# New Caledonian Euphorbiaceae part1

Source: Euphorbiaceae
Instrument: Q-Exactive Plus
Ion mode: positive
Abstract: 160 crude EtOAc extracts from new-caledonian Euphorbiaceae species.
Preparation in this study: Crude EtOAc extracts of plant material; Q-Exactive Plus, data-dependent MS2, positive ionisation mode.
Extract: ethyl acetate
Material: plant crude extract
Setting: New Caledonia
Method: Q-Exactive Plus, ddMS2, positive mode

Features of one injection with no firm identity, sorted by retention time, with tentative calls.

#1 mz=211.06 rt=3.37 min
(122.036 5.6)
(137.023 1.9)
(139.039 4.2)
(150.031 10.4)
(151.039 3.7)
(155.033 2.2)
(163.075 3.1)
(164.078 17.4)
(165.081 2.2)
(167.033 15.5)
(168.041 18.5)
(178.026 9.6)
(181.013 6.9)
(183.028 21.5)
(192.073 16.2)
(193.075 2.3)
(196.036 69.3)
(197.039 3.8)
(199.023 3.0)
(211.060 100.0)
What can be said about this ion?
No formula scored well. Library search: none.

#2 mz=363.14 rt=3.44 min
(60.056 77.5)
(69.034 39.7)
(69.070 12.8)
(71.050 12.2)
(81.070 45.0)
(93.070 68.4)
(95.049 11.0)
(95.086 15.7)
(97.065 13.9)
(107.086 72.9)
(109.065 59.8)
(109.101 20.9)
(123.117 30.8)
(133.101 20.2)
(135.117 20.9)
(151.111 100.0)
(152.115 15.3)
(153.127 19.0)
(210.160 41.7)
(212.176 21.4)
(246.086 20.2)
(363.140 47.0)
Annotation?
By mass alone: 109.101 C8H13+, 109.065 C7H9O+, 107.086 C8H11+, 97.065 C6H9O+, 95.086 C7H11+, 95.049 C6H7O+, 93.070 C7H9+, 81.070 C6H9+, 71.050 C4H7O+, 69.070 C5H9+, 69.034 C4H5O+. No formula scored well. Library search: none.

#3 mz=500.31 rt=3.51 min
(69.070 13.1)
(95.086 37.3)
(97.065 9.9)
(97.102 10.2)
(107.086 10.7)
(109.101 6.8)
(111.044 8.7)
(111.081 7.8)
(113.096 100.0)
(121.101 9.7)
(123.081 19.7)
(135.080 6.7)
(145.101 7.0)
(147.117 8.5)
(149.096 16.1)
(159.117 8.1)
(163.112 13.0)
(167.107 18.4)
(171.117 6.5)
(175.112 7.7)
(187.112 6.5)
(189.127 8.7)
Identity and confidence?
By mass alone: 171.117 C13H15+, 159.117 C12H15+, 147.117 C11H15+, 145.101 C11H13+, 113.096 C7H13O+, 111.081 C7H11O+, 111.044 C6H7O2+, 109.101 C8H13+, 107.086 C8H11+, 97.102 C7H13+, 97.065 C6H9O+, 95.086 C7H11+, 69.070 C5H9+. No formula scored well. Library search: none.

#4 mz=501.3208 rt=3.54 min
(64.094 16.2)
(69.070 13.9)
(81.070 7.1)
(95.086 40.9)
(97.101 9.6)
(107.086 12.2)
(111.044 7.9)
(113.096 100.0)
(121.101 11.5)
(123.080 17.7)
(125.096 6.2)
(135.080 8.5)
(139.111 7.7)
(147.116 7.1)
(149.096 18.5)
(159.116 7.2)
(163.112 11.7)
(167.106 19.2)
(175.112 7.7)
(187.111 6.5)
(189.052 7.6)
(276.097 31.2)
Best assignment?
By mass alone: 159.116 C12H15+, 147.116 C11H15+, 111.044 C6H7O2+, 107.086 C8H11+, 97.101 C7H13+, 95.086 C7H11+, 81.070 C6H9+, 69.070 C5H9+. No formula scored well. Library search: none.

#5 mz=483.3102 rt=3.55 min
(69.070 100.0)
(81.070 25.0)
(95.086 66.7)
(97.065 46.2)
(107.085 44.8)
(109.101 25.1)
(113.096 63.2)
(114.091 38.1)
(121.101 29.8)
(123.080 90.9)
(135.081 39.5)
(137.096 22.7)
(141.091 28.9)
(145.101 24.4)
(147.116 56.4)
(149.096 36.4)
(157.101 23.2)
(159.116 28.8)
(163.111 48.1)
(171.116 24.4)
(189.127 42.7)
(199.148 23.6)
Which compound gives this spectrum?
By mass alone: 159.116 C12H15+, 157.101 C12H13+, 149.096 C10H13O+, 147.116 C11H15+, 145.101 C11H13+, 109.101 C8H13+, 107.085 C8H11+, 97.065 C6H9O+, 95.086 C7H11+, 81.070 C6H9+, 69.070 C5H9+. No formula scored well. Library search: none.

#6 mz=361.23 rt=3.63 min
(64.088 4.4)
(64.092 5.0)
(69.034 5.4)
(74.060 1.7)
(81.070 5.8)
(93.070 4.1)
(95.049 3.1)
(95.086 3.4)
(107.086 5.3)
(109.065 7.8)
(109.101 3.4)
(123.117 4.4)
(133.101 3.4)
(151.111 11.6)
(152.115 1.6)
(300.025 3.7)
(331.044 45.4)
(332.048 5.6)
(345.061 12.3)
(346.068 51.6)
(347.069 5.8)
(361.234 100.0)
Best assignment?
By mass alone: 109.101 C8H13+, 109.065 C7H9O+, 107.086 C8H11+, 95.086 C7H11+, 95.049 C6H7O+, 93.070 C7H9+, 81.070 C6H9+, 69.034 C4H5O+. No formula scored well. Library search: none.

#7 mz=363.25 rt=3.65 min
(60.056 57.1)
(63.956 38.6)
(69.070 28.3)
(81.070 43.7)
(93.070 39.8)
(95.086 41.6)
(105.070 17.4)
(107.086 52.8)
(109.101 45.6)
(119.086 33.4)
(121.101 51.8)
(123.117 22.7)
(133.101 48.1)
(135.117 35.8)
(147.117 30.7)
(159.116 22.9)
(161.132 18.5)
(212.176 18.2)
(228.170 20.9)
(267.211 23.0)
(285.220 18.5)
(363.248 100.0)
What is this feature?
By mass alone: 161.132 C12H17+, 147.117 C11H15+, 119.086 C9H11+, 109.101 C8H13+, 107.086 C8H11+, 105.070 C8H9+, 95.086 C7H11+, 93.070 C7H9+, 81.070 C6H9+, 69.070 C5H9+. No formula scored well. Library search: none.

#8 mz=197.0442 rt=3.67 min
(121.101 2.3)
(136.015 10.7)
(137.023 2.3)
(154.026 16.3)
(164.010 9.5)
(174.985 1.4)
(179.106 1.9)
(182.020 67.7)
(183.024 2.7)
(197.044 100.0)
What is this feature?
No formula scored well. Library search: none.

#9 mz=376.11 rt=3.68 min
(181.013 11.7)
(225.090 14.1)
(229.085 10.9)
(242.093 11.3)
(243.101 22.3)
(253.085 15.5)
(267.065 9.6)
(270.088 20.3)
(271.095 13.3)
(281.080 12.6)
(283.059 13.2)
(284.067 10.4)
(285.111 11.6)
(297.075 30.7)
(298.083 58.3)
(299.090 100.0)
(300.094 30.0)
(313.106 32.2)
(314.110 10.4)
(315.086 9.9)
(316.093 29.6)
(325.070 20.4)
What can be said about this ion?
C19H19O8+; most likely C19H18O8 as [M+H]+. No structure assigned. The selected precursor is its M+1 isotope peak. Estimated probability 0.80.

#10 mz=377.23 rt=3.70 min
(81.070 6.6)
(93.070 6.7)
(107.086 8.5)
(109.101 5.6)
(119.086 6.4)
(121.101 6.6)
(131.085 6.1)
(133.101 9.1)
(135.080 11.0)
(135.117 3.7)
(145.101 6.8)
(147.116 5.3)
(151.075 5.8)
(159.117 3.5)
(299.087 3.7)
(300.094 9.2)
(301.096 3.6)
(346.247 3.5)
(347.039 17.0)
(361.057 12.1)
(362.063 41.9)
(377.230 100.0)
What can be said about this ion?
By mass alone: 159.117 C12H15+, 147.116 C11H15+, 145.101 C11H13+, 131.085 C10H11+, 119.086 C9H11+, 109.101 C8H13+, 107.086 C8H11+, 93.070 C7H9+, 81.070 C6H9+. No formula scored well. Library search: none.

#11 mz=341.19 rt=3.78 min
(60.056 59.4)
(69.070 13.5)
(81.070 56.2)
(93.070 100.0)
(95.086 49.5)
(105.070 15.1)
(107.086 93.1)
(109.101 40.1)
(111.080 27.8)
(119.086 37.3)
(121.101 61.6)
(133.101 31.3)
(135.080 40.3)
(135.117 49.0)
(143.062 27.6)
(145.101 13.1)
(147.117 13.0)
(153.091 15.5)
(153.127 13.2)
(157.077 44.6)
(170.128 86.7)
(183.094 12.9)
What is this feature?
By mass alone: 170.128 C8H16N3O+, 147.117 C11H15+, 145.101 C11H13+, 119.086 C9H11+, 109.101 C8H13+, 107.086 C8H11+, 105.070 C8H9+, 95.086 C7H11+, 93.070 C7H9+, 81.070 C6H9+, 69.070 C5H9+. No formula scored well. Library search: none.

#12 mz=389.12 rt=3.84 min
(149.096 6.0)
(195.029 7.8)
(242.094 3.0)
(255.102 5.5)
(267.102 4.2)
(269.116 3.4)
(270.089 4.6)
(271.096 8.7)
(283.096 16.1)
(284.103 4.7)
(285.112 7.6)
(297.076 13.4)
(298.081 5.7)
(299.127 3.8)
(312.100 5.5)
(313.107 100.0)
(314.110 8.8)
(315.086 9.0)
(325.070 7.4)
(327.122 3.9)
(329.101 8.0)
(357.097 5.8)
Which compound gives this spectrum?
No formula scored well. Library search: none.

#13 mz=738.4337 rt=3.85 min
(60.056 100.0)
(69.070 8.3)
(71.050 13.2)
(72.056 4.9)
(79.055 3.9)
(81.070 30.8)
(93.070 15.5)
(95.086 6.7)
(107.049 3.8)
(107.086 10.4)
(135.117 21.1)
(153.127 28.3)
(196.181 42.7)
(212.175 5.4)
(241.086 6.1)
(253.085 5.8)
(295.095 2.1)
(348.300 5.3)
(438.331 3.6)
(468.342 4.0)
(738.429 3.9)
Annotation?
By mass alone: 107.086 C8H11+, 95.086 C7H11+, 93.070 C7H9+, 81.070 C6H9+, 71.050 C4H7O+, 69.070 C5H9+. No formula scored well. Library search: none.

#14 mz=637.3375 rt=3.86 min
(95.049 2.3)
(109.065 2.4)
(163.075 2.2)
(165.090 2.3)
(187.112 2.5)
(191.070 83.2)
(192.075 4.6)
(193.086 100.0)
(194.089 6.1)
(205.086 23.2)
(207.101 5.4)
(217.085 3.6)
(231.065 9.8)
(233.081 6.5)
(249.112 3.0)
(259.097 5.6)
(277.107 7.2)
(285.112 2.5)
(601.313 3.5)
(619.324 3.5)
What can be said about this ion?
No formula scored well. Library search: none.

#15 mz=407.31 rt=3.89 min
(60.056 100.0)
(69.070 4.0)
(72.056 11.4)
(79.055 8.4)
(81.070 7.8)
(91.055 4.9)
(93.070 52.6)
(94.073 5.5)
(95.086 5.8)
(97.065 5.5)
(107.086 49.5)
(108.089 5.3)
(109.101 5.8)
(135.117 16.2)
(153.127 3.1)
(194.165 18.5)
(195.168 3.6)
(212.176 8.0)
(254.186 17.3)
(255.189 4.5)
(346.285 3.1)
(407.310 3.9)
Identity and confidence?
By mass alone: 109.101 C8H13+, 107.086 C8H11+, 97.065 C6H9O+, 95.086 C7H11+, 93.070 C7H9+, 81.070 C6H9+, 79.055 C6H7+. No formula scored well. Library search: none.

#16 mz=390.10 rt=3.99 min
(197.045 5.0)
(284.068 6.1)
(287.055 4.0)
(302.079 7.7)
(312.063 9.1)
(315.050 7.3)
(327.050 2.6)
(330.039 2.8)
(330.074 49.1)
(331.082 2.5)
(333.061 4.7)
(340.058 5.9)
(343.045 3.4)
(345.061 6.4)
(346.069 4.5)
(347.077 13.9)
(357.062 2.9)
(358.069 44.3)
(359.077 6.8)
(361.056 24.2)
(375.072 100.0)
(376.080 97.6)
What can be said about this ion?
Probably not a sample metabolite as such: iron adduct ion, FeC18H24NO5+. Estimated probability 0.79.

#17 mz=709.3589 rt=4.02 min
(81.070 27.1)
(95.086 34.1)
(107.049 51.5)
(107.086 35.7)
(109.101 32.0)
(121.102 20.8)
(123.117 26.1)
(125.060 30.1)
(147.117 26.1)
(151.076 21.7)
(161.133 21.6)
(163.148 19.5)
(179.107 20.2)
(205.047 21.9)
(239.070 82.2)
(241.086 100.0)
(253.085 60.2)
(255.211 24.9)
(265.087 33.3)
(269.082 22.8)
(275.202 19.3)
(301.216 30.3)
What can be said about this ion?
By mass alone: 163.148 C12H19+, 161.133 C12H17+, 147.117 C11H15+, 109.101 C8H13+, 107.086 C8H11+, 107.049 C7H7O+, 95.086 C7H11+, 81.070 C6H9+. No formula scored well. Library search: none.

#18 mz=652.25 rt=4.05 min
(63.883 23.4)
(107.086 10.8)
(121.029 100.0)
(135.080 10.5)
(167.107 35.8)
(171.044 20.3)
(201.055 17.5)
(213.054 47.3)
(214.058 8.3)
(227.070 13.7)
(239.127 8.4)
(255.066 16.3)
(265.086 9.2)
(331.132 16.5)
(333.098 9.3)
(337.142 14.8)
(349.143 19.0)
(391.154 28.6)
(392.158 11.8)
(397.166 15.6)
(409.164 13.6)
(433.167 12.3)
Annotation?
By mass alone: 107.086 C8H11+. No formula scored well. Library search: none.

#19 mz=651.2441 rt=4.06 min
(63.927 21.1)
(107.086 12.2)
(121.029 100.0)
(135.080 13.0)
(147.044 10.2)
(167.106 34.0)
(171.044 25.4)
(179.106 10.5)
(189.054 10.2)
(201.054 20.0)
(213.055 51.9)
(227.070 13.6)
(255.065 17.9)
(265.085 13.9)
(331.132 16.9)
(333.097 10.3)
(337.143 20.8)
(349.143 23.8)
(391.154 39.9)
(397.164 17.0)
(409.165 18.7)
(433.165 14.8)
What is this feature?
By mass alone: 107.086 C8H11+. No formula scored well. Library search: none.

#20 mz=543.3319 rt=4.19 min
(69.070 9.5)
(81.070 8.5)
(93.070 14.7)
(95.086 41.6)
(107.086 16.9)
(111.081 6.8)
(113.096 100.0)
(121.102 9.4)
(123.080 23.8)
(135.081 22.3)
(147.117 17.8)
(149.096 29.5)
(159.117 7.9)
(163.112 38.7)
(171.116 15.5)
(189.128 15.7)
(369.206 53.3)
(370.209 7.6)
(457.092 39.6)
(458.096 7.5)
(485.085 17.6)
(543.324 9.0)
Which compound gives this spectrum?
By mass alone: 171.116 C13H15+, 159.117 C12H15+, 147.117 C11H15+, 113.096 C7H13O+, 111.081 C7H11O+, 107.086 C8H11+, 95.086 C7H11+, 93.070 C7H9+, 81.070 C6H9+, 69.070 C5H9+. No formula scored well. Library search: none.

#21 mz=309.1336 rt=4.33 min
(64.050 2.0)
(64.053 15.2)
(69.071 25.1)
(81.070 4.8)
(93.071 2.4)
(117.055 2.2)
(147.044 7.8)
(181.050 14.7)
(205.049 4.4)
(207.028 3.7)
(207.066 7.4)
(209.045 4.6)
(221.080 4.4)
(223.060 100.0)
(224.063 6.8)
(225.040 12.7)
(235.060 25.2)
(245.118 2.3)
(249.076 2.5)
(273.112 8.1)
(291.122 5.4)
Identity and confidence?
By mass alone: 69.071 C5H9+. No formula scored well. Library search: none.

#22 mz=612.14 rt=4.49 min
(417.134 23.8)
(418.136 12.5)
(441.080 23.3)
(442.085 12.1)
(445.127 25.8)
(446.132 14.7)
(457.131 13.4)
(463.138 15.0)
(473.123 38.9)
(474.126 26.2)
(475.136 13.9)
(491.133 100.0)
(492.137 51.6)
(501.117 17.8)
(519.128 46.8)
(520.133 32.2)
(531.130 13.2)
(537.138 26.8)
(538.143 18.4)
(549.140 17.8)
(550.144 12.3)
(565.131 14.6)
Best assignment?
Best ion formula, uncertain: C30H27O14+. The selected precursor is its M+1 isotope peak. Estimated probability 0.65.
